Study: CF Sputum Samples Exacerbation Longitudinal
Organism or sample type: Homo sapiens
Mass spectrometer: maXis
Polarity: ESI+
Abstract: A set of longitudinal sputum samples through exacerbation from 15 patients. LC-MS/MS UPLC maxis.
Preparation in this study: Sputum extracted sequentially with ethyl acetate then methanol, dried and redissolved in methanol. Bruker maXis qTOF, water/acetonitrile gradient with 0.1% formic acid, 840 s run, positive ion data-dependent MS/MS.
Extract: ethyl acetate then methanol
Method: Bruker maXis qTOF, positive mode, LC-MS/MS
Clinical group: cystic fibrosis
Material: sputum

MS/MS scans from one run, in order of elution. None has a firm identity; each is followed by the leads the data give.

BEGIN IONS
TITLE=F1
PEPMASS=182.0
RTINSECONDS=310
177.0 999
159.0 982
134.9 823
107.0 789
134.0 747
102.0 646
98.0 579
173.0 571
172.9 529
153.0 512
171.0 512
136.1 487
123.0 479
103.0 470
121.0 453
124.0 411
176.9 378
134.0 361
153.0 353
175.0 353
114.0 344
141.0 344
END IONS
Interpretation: Likely inorganic or metal-containing ion.

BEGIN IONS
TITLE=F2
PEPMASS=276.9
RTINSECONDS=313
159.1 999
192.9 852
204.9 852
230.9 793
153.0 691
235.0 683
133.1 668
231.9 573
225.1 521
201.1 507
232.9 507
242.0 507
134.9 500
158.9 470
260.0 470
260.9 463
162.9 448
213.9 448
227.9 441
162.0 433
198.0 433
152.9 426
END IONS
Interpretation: Likely inorganic or metal-containing ion.

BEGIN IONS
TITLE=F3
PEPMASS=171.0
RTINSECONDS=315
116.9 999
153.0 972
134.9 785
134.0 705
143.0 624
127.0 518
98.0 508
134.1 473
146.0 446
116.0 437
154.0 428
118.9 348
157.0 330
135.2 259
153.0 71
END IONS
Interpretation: Likely inorganic or metal-containing ion.

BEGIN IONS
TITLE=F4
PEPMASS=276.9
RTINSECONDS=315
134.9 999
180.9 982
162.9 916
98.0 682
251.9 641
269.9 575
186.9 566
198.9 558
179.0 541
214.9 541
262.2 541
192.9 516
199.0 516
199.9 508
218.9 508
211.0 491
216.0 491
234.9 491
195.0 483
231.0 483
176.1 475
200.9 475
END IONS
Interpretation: Likely inorganic or metal-containing ion.

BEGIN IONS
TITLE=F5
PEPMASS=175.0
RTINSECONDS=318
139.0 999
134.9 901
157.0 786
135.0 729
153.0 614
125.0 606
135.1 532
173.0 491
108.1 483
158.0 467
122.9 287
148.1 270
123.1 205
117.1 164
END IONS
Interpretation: Likely inorganic or metal-containing ion.

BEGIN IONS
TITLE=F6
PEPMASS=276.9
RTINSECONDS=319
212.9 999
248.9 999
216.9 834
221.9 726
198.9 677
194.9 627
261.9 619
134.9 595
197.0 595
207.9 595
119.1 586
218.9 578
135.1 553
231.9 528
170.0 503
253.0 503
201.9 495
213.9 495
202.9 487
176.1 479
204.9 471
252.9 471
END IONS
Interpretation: Likely inorganic or metal-containing ion.

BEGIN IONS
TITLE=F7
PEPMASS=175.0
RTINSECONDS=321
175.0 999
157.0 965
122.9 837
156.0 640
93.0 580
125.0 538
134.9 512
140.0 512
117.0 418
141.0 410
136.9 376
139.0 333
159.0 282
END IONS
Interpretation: Likely inorganic or metal-containing ion.

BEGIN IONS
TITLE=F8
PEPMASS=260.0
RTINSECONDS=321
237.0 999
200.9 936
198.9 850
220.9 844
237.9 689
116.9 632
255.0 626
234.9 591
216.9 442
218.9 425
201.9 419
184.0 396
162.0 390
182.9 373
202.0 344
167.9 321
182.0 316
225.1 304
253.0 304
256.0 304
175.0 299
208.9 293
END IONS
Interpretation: Likely inorganic or metal-containing ion.

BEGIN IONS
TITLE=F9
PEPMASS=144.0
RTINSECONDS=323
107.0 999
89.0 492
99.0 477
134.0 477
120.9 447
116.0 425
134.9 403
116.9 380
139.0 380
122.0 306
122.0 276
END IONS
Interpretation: Likely inorganic or metal-containing ion.

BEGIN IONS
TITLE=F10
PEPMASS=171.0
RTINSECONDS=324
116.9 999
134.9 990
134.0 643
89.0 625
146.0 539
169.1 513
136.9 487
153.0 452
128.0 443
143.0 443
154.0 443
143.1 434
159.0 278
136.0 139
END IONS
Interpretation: Likely inorganic or metal-containing ion.

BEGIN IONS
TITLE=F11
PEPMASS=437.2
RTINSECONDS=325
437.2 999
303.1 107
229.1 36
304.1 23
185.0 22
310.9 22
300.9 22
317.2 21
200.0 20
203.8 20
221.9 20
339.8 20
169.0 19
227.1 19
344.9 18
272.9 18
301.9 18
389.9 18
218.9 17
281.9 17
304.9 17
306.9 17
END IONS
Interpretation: Best ion formula, uncertain: C24H30NaO6+. Another ion of the same compound would help confirm this.

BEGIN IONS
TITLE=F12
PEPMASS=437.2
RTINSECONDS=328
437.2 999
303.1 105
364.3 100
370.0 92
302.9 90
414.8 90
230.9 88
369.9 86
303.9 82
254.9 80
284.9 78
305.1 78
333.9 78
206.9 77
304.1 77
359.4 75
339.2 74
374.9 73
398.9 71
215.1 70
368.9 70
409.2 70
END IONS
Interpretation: Best ion formula, uncertain: C24H30NaO6+. Another ion of the same compound would help confirm this.

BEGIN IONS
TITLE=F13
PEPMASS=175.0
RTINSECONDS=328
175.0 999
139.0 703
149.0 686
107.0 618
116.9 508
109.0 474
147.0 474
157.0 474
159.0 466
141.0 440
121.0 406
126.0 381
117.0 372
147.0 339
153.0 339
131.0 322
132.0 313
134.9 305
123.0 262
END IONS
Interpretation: Likely inorganic or metal-containing ion.

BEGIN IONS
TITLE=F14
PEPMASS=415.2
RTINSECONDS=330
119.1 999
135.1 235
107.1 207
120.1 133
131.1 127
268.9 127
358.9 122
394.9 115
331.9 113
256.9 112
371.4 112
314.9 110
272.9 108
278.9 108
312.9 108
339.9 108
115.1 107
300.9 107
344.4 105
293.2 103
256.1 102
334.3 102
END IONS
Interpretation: Best ion formula, uncertain: C24H31O6+. This scan alone may not settle the call.

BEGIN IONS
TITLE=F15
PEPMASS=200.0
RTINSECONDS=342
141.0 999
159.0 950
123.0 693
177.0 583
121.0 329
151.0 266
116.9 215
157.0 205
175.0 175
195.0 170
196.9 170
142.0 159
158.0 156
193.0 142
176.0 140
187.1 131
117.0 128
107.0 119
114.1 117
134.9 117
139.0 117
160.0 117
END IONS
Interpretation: Likely inorganic or metal-containing ion.
